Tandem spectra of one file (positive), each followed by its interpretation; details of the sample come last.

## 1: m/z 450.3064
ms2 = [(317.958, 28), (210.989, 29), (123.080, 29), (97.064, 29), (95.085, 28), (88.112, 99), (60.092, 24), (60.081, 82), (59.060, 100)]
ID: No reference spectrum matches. No confident formula. By mass alone: 123.080 C8H11O+, 97.064 C6H9O+, 95.085 C7H11+, 88.112 C5H14N+, 60.081 C3H10N+, 59.060 C2H7N2+. The spectrum may be mixed. Elutes at 333 s. Collision energy 30.

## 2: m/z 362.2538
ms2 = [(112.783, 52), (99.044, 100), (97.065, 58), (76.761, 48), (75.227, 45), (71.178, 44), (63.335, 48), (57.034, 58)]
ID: Ion formula probably C18H36NO6+. Some main peaks are unassigned, so the spectrum may be mixed. The spectrum may be mixed. Elutes at 333 s. Collision energy 30.

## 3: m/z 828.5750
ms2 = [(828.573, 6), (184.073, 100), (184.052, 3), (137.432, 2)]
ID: Ion formula probably C45H83NO10P+. Another ion of the same compound would help confirm this. Elutes at 333 s. Collision energy 30.
Assigned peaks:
m/z 828.573 C45H83NO10P+ (precursor)
m/z 184.073 C5H15NO4P+

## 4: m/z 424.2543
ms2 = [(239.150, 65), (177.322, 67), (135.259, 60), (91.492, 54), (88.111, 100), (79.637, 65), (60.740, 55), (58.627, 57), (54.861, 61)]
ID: Ion formula probably C19H38NO9+. Another ion of the same compound would help confirm this. Some main peaks are unassigned, so the spectrum may be mixed. Elutes at 334 s. Collision energy 30.

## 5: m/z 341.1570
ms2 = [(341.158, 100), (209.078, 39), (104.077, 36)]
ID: Ion formula probably C15H26NaO7+. Another ion of the same compound would help confirm this. The spectrum may be mixed. Elutes at 334 s. Collision energy 30.
Assigned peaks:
m/z 341.158 C15H26NaO7+ (precursor)
m/z 209.078 C9H14NaO4+

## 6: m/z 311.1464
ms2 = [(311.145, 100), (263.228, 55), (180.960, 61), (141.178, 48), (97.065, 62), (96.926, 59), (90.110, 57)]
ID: Ion formula probably C14H24NaO6+. Another ion of the same compound would help confirm this. Some main peaks are unassigned, so the spectrum may be mixed. The spectrum may be mixed. Elutes at 334 s. Collision energy 30.

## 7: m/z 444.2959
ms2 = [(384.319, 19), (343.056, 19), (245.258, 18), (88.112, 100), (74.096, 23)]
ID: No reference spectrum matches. No confident formula. By mass alone: 88.112 C5H14N+, 74.096 C4H12N+. The spectrum may be mixed. Elutes at 334 s. Collision energy 30.

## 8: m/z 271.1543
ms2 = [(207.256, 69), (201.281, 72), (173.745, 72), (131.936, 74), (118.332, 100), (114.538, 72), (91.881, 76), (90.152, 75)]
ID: Ion formula probably C14H23O5+. Another ion of the same compound would help confirm this. Some main peaks are unassigned, so the spectrum may be mixed. The spectrum may be mixed. Elutes at 334 s. Collision energy 30.

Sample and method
Organism or sample type: Caenorhabditis elegans
Mass spectrometer: Thermo Orbitrap ID-X Tribrid
Study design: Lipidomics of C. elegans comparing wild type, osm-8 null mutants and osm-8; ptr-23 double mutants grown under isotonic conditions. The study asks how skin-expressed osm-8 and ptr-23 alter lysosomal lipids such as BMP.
This injection: method: positive mode lipidomics, C18; time: day 1 adult; medium: NGM plates with OP50, 51 mM NaCl; material: whole worms (day 1 adults); genotype: osm-8(dr170) mutant
Study: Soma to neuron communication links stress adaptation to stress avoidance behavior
